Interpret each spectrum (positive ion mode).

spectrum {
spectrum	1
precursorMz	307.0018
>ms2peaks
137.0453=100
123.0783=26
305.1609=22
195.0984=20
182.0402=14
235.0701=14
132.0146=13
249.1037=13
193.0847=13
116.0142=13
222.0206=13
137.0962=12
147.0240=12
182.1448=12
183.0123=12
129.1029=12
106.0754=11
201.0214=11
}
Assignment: Composition C10H9ClN4NaO2S+; not identified further. Another ion of the same compound would help confirm this. Much of the strong signal is not assigned to this ion. tR 2.7 min.

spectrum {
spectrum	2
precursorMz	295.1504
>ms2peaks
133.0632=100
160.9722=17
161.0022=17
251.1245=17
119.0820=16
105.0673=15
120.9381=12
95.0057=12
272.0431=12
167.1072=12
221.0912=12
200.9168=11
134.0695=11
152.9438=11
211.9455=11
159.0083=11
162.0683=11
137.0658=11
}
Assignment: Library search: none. No confident formula. Low-mass fragments fit 167.1072 C10H15O2+. tR 4.0 min.

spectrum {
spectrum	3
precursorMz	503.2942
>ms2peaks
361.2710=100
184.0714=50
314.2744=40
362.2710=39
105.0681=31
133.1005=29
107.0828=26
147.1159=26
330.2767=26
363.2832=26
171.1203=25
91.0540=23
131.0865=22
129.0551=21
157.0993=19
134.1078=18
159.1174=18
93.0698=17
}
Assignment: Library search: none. No confident formula. Low-mass fragments fit 147.1159 C11H15+, 133.1005 C10H13+, 93.0698 C7H9+, 91.0540 C7H7+. Commonly read as 91.0540 (benzyl or tropylium), though other structures fit. tR 5.7 min.

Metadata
Species: Homo sapiens
Instrument: maXis
Run details: material: gastrointestinal mucosal biopsy or stool; method: organic extract, maXis
Title: Human dataset
Tags: Human, Gastrointestinal tract
